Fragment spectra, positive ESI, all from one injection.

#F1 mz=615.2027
strong (>30%): 287.054 [C15H11O6+] 149.094 [C10H13O+] 167.106 [C10H15O2+]
medium (5-30%): 81.071 [C6H9+] 293.135 288.059 329.159 [C16H25O7+] 150.101 311.145 121.098
What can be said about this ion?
[M+H]+ of C31H34O13; a weak lead is CC(C)(O)C1CC=C(C(=O)OCC2OC(Oc3c(-c4ccc(O)cc4)oc4cc(O)cc(O)c4c3=O)C(O)C(O)C2O)CC1 or something close to it. Class: Flavonoids. This scan alone may not settle the call. Retention time: 8.5 min.
Candidates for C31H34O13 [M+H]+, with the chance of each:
- CC(C)(O)C1CC=C(C(=O)OCC2OC(Oc3c(-c4ccc(O)cc4)oc4cc(O)cc(O)c4c3=O)C(O)C(O)C2O)CC1 (59%)
- other (41%)

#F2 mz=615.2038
strong (>30%): 287.054 [C15H11O6+] 149.098 [C10H13O+]
medium (5-30%): 167.107 [C10H15O2+] 288.057 81.069 [C6H9+] 329.154 [C23H21O2+] 311.143 [C23H19O+] 293.137 [C16H21O5+] 121.101
weak (<5%): 168.115
Which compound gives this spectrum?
[M+H]+ of C31H34O13; a weak lead is CC(C)(O)C1CC=C(C(=O)OCC2OC(Oc3c(-c4ccc(O)cc4)oc4cc(O)cc(O)c4c3=O)C(O)C(O)C2O)CC1 or something close to it. Class: Flavonoids. Retention time: 8.5 min.
Candidates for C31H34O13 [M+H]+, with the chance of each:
- CC(C)(O)C1CC=C(C(=O)OCC2OC(Oc3c(-c4ccc(O)cc4)oc4cc(O)cc(O)c4c3=O)C(O)C(O)C2O)CC1 (62%)
- other (38%)

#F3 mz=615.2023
strong (>30%): 287.057 [C15H11O6+] 149.096 [C10H13O+]
medium (5-30%): 167.106 [C10H15O2+] 288.058 81.071 [C6H9+] 293.139 [C16H21O5+] 597.187 311.151 [C16H23O6+] 329.162 [C16H25O7+]
Best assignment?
C31H35O13+; most likely C31H34O13 as [M+H]+. No structure assigned. Class: Flavonoids. This scan alone may not settle the call. Retention time: 8.5 min.
Candidates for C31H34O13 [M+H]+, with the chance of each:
- CC(C)(O)C1CC=C(C(=O)OCC2OC(Oc3c(-c4ccc(O)cc4)oc4cc(O)cc(O)c4c3=O)C(O)C(O)C2O)CC1 (17%)
- other (83%)

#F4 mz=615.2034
strong (>30%): 287.056 [C15H11O6+] 149.098 [C10H13O+]
medium (5-30%): 167.107 [C10H15O2+] 288.060 81.069 [C6H9+] 597.192 [C31H33O12+ loss of H2O] 293.141 [C16H21O5+] 329.162 [C16H25O7+] 311.150 [C16H23O6+]
weak (<5%): 150.098
Which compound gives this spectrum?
C31H35O13+; most likely C31H34O13 as [M+H]+. No structure assigned. Class: Flavonoids. This scan alone may not settle the call. Retention time: 8.5 min.
Candidates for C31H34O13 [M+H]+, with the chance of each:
- CC(C)(O)C1CC=C(C(=O)OCC2OC(Oc3c(-c4ccc(O)cc4)oc4cc(O)cc(O)c4c3=O)C(O)C(O)C2O)CC1 (17%)
- other (83%)

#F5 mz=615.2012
strong (>30%): 287.055 [C15H11O6+]
medium (5-30%): 149.096 [C10H13O+] 288.058 167.108 [C10H15O2+] 597.195 [C31H33O12+ loss of H2O] 329.158 [C16H25O7+] 81.070 [C6H9+]
weak (<5%): 311.148 [C16H23O6+] 293.142 598.191
Identity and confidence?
C31H35O13+; most likely C31H34O13 as [M+H]+. No structure assigned. Class: Flavonoids. This scan alone may not settle the call. Retention time: 8.5 min.
Candidates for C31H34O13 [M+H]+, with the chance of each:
- CC(C)(O)C1CC=C(C(=O)OCC2OC(Oc3c(-c4ccc(O)cc4)oc4cc(O)cc(O)c4c3=O)C(O)C(O)C2O)CC1 (17%)
- other (83%)

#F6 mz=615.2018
strong (>30%): 287.055 [C15H11O6+]
medium (5-30%): 149.096 [C10H13O+] 288.060 597.194 [C31H33O12+ loss of H2O] 167.107 [C10H15O2+] 311.147 [C16H23O6+] 293.140 [C16H21O5+] 81.071 [C6H9+]
weak (<5%): 598.201 329.160 [C16H25O7+]
What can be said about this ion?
C31H35O13+; most likely C31H34O13 as [M+H]+. No structure assigned. Class: Flavonoids. Retention time: 8.5 min.
Candidates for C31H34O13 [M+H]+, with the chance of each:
- CC(C)(O)C1CC=C(C(=O)OCC2OC(Oc3c(-c4ccc(O)cc4)oc4cc(O)cc(O)c4c3=O)C(O)C(O)C2O)CC1 (21%)
- other (79%)

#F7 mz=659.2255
strong (>30%): 331.083
medium (5-30%): 641.220 [C33H37O13+ loss of H2O] 332.082 149.101 642.223 333.088 311.146
weak (<5%): 167.107 [C10H15O2+]
What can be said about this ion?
C33H39O14+; most likely C33H38O14 as [M+H]+. No structure assigned. This scan alone may not settle the call. Retention time: 9.2 min.

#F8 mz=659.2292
strong (>30%): 331.082 [C17H15O7+]
medium (5-30%): 641.222 [C33H37O13+ loss of H2O] 332.087 642.221 149.096 [C10H13O+]
Annotation?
C33H39O14+; most likely C33H38O14 as [M+H]+. No structure assigned. Retention time: 9.2 min.

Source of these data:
Organism or sample type: Eremophila paisleyi
Instrument: micrOTOF-Q II
Study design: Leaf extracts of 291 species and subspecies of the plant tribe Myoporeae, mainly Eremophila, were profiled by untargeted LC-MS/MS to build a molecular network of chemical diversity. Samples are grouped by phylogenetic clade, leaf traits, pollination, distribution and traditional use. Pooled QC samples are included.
Material: leaf extract
Setting: eremean
Phylogenetic clade: h
Dataset: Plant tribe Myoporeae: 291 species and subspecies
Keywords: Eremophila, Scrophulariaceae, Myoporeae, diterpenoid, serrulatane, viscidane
